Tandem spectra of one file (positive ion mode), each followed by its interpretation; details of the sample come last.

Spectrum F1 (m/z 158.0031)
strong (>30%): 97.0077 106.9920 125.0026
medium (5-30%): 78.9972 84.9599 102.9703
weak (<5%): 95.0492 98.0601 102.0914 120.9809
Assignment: Likely calcium adduct ion: CaC6H4N3+. Estimated probability 0.67. tR 49 s.

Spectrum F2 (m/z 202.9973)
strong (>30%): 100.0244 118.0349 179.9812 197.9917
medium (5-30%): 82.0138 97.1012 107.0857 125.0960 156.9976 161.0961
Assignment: Unassigned. tR 51 s.

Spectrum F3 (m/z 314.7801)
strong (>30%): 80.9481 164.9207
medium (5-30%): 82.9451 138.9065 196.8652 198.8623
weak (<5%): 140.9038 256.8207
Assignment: Likely inorganic or metal-containing ion. Estimated probability 0.80. tR 42 s.

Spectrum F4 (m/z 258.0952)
strong (>30%): 258.0952 [C9H17NNaO6+ precursor]
medium (5-30%): 124.0507 142.0613 240.0844 [C9H15NNaO5+ loss of H2O]
weak (<5%): 115.0502 121.0282 [C7H5O2+] 152.0707 [C8H10NO2+] 217.0680 [C7H14NaO6+ loss of C2H3N] 226.0687 [C8H13NNaO5+ loss of CH4O] 240.1228
Assignment: Composition C9H17NNaO6+; not identified further. Likely class: Organooxygen compounds. This ion alone may not settle the call. Estimated probability 0.96. tR 53 s.

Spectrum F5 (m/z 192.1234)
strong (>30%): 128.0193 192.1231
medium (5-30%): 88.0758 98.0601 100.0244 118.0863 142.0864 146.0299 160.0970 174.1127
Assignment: C8H18NO4+; most likely C8H17NO4 as [M+H]+. No structure assigned. tR 41 s.

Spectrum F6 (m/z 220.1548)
strong (>30%): 220.1544 [C10H22NO4+ precursor]
medium (5-30%): 83.0493 [C5H7O+] 88.0758 [C4H10NO+] 99.0441 [C5H7O2+] 100.0757 [C5H10NO+] 128.0708 142.0864 [C7H12NO2+ loss of C3H10O2] 170.0814 184.0968 202.1074
Assignment: C10H22NO4+; most likely C10H21NO4 as [M+H]+. No structure assigned. Estimated probability 0.78. tR 54 s.

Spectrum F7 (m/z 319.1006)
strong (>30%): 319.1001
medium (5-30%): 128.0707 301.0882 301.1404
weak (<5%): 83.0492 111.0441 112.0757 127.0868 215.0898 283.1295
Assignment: Tentative composition C11H20NaO9+. This scan alone may not settle the call. tR 53 s.

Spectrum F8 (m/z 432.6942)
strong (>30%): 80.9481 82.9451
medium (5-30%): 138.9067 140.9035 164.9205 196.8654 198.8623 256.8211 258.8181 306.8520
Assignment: Likely inorganic or metal-containing ion. Estimated probability 0.80. tR 41 s.

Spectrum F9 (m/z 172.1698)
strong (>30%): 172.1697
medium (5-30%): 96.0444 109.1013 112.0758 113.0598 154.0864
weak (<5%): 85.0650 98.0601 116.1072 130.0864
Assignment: Tentative composition C10H22NO+. tR 45 s.

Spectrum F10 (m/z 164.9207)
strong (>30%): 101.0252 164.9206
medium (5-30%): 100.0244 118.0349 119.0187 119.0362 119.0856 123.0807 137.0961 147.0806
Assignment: Not annotated. tR 50 s.

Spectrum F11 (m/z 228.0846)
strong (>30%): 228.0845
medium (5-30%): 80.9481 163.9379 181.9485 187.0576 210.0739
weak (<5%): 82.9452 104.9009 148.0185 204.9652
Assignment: Tentative composition C8H15NNaO5+. This scan alone may not settle the call. tR 43 s.

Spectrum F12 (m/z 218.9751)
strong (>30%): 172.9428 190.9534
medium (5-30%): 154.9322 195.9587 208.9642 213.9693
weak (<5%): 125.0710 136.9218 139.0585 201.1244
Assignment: Likely inorganic or metal-containing ion. Estimated probability 0.80. tR 48 s.

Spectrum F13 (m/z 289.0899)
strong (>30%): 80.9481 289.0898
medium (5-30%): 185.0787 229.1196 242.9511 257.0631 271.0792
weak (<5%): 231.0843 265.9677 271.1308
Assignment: Tentative composition C10H18NaO8+. This ion alone may not settle the call. tR 44 s.

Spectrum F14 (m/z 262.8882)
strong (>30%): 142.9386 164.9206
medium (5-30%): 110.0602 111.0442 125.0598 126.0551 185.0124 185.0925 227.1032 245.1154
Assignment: Likely inorganic or metal-containing ion. This scan alone may not settle the call. Estimated probability 0.78. tR 52 s.

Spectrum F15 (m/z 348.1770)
strong (>30%): 289.1399 [C12H21N2O6+ loss of C2H5NO] 331.1504 [C14H23N2O7+ loss of NH3] 348.1788 [C14H26N3O7+ precursor]
medium (5-30%): 110.0601 [C6H8NO+] 135.0443 [C8H7O2+] 136.0623 [C7H8N2O+•] 187.1079 [C8H15N2O3+] 194.0804 229.1183 [C10H17N2O4+] 290.1233 [C12H20NO7+ loss of C2H6N2]
Assignment: Tentative composition C14H26N3O7+. Estimated probability 0.52. tR 55 s.

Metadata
Source given for the study: environmental samples
MS platform: Q Exactive
This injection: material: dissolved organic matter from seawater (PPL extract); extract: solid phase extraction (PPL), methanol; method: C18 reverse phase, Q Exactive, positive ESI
Project: Lab ETNP 2017 and 2018
